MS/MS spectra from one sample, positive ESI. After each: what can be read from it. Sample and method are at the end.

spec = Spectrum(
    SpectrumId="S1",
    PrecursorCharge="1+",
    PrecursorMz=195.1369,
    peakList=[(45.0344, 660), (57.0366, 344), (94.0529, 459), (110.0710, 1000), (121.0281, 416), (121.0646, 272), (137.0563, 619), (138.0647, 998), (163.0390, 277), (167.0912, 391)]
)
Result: Tentative composition C12H19O2+. This spectrum alone may not be enough to confirm it. Much of the strong signal is not assigned to this ion.

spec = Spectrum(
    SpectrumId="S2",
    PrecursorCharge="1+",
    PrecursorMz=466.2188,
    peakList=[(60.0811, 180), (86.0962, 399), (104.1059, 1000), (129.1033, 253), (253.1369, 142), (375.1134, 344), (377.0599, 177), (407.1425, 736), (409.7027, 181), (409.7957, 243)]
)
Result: Precursor loses C3H9N to 407.1425. Low-mass fragments fit 129.1033 C6H13N2O+, 104.1059 C5H14NO+, 86.0962 C5H12N+, 60.0811 C3H10N+.

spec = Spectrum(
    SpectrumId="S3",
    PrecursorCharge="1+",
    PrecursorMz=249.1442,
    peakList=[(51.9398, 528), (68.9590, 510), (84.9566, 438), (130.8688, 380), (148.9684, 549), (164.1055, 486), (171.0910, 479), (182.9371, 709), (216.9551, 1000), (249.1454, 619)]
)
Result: Unassigned.

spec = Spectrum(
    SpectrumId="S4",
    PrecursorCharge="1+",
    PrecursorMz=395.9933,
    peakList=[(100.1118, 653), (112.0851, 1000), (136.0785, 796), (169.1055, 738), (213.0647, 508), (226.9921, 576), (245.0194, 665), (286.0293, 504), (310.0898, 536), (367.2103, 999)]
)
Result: Low-mass fragments fit 100.1118 C6H14N+.

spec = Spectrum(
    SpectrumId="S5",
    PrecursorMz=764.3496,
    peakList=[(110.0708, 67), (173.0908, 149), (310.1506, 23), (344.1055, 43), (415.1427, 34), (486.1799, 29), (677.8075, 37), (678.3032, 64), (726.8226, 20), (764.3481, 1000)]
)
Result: Unassigned.

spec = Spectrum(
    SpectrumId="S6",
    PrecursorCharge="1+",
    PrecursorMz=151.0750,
    peakList=[(55.0522, 114), (65.0398, 233), (67.0547, 287, "C5H7+"), (81.0692, 153, "C6H9+"), (82.0652, 128), (91.0535, 1000, "C7H7+"), (105.0194, 119), (105.0698, 114, "C8H9+"), (119.0487, 325, "C8H7O+"), (133.0551, 173)]
)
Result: Likely formula C9H10O2 ([M+H]+, ion C9H11O2+).
Structure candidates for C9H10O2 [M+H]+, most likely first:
0.16 2-Methoxy-4-vinylphenol, C=Cc1ccc(O)c(OC)c1
0.84 not listed

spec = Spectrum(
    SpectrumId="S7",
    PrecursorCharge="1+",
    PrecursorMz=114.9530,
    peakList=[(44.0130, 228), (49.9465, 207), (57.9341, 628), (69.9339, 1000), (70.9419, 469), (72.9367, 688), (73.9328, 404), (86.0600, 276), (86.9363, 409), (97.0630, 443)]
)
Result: Likely inorganic or metal-containing ion. This scan alone may not settle the call.

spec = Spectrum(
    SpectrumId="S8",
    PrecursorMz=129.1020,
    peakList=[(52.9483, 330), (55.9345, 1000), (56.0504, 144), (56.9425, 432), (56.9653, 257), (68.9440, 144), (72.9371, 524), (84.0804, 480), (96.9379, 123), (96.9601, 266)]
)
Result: Likely formula C6H12N2O ([M+H]+, ion C6H13N2O+). Much of the strong signal is not assigned to this ion.

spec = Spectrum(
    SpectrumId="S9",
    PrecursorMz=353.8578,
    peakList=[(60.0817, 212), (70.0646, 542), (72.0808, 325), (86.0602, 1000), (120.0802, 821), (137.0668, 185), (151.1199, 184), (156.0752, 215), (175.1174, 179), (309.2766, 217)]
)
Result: Low-mass fragments fit 120.0802 C8H10N+, 86.0602 C4H8NO+, 72.0808 C4H10N+, 70.0646 C4H8N+, 60.0817 C3H10N+.

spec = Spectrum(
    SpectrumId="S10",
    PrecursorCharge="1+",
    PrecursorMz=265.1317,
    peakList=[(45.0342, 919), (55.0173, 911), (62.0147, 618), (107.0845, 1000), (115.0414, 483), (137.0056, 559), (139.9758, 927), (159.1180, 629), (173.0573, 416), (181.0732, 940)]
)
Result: Low-mass fragments fit 55.0173 C3H3O+, 45.0342 C2H5O+. Formula candidates: C10H22N2O4P+ (74% of fragment height).

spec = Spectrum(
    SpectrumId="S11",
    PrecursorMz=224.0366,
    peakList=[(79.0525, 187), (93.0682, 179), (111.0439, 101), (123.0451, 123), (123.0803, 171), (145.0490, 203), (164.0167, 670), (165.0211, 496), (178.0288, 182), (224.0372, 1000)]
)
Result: Tentative composition C10H10NO3S+. This spectrum alone may not be enough to confirm it.

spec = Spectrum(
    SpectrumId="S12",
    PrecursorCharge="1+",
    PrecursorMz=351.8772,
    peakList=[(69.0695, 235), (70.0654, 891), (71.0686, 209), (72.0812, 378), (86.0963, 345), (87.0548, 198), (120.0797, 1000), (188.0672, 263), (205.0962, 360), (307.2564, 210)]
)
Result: Low-mass fragments fit 87.0548 C3H7N2O+, 86.0963 C5H12N+, 72.0812 C4H10N+, 70.0654 C4H8N+, 69.0695 C5H9+.

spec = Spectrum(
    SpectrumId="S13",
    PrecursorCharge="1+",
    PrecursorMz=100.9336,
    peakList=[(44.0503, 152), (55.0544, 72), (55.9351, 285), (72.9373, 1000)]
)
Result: Unassigned.

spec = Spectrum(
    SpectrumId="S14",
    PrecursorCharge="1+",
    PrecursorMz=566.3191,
    peakList=[(136.0738, 1000), (173.1274, 585, "C8H17N2O2+"), (201.1199, 420), (254.1585, 480, "C10H24NO6+"), (290.1685, 776, "C12H24N3O5+"), (378.1981, 604, "C14H28N5O7+"), (416.8718, 489), (421.7033, 418), (548.3130, 400), (550.7414, 630)]
)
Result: Tentative composition C27H44N5O8+.

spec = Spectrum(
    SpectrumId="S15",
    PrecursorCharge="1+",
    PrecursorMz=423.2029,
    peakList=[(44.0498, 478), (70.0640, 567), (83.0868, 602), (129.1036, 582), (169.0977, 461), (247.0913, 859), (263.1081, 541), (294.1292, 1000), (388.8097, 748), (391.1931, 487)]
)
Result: Low-mass fragments fit 70.0640 C4H8N+, 44.0498 C2H6N+.

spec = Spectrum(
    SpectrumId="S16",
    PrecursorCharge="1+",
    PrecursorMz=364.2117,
    peakList=[(84.0435, 81, "C4H6NO+"), (101.0607, 142, "C5H9O2+"), (123.0799, 318, "C8H11O+"), (149.0587, 75, "C9H9O2+"), (181.1174, 100), (200.0970, 79), (206.1182, 78, "C12H16NO2+"), (222.0050, 86), (246.1486, 1000, "C15H20NO2+"), (346.1982, 352)]
)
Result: Likely formula C20H29NO5 ([M+H]+, ion C20H30NO5+).

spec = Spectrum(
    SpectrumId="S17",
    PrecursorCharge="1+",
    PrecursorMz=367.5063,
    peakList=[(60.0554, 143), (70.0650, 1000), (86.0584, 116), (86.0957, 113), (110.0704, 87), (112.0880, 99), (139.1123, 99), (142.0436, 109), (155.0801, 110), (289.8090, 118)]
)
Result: Low-mass fragments fit 139.1123 C9H15O+, 86.0957 C5H12N+, 70.0650 C4H8N+.

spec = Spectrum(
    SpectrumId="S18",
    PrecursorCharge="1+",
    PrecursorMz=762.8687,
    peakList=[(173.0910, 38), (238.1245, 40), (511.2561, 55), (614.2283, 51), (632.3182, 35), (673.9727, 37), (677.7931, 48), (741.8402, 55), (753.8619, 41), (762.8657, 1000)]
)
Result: No annotation.

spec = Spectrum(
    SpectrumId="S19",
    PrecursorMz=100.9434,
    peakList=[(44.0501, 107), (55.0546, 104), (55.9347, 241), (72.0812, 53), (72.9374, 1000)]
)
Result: No confident match or formula.

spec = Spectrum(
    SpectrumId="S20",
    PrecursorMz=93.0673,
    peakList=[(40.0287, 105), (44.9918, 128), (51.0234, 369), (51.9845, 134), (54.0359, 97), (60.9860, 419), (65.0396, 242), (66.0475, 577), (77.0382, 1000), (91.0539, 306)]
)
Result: Unassigned.

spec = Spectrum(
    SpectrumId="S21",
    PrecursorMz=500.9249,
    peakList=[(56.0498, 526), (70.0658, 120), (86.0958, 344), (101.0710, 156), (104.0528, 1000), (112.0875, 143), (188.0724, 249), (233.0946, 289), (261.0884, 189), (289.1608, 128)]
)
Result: Low-mass fragments fit 101.0710 C4H9N2O+, 86.0958 C5H12N+, 70.0658 C4H8N+, 56.0498 C3H6N+.

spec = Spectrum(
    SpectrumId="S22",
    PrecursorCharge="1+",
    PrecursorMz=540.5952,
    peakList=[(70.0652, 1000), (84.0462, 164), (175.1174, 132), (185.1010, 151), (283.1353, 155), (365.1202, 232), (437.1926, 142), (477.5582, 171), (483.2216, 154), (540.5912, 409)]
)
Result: Low-mass fragments fit 70.0652 C4H8N+.

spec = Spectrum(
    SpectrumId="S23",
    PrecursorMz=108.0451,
    peakList=[(40.9695, 111), (52.0312, 103), (53.0389, 247, "C4H5+"), (54.0343, 147, "C3H4N+"), (63.9419, 114), (66.0334, 103, "C4H4N+"), (79.0538, 105), (80.0494, 1000, "C5H6N+"), (92.0516, 81), (105.9594, 150)]
)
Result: Tentative composition C6H6NO+. This scan alone may not settle the call.
Structure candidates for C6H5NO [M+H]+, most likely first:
0.24 Pyridine-3-carbaldehyde, O=Cc1cccnc1
0.76 not listed

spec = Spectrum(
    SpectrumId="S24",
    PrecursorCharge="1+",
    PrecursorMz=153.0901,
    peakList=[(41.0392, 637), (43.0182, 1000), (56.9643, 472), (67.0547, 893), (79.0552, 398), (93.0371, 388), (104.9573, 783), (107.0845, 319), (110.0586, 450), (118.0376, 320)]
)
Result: Tentative composition C9H13O2+. Much of the strong signal is not assigned to this ion.

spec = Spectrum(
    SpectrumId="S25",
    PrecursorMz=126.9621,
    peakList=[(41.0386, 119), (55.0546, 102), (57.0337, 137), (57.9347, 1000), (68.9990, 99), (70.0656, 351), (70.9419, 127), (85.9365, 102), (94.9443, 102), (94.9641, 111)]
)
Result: Not annotated.

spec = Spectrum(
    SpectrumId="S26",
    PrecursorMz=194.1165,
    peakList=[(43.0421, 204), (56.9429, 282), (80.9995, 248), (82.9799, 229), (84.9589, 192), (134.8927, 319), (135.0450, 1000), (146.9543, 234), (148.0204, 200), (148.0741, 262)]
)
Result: Tentative composition C11H16NO2+. This spectrum alone may not be enough to confirm it. Much of the strong signal is not assigned to this ion.

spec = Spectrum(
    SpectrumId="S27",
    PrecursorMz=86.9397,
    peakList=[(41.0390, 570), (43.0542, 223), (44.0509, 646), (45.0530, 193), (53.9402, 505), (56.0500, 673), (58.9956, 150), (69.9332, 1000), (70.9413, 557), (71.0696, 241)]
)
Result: Not annotated.

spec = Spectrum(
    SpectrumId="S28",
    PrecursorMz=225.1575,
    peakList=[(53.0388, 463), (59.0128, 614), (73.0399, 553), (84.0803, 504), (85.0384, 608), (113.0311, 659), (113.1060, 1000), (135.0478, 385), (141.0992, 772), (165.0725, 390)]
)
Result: Low-mass fragments fit 113.1060 C6H13N2+, 85.0384 C3H5N2O+, 84.0803 C5H10N+, 73.0399 C2H5N2O+, 59.0128 C2H3O2+.

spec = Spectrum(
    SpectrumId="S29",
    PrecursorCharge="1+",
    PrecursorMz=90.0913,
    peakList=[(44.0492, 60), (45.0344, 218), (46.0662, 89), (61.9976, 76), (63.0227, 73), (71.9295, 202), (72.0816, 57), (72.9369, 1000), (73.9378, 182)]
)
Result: Ion formula C4H12NO+; adduct and structure open. Much of the strong signal is not assigned to this ion.

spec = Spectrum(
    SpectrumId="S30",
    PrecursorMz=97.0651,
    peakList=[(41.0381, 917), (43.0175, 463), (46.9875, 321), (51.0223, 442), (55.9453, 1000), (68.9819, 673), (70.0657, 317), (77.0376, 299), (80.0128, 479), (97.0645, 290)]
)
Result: Precursor loses C2H6O to 51.0223. Low-mass fragments fit 51.0223 C4H3+, 43.0175 C2H3O+, 41.0381 C3H5+.

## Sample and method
Sample origin: Homo sapiens
Instrument: 6545 Q-TOF LC/MS
Study: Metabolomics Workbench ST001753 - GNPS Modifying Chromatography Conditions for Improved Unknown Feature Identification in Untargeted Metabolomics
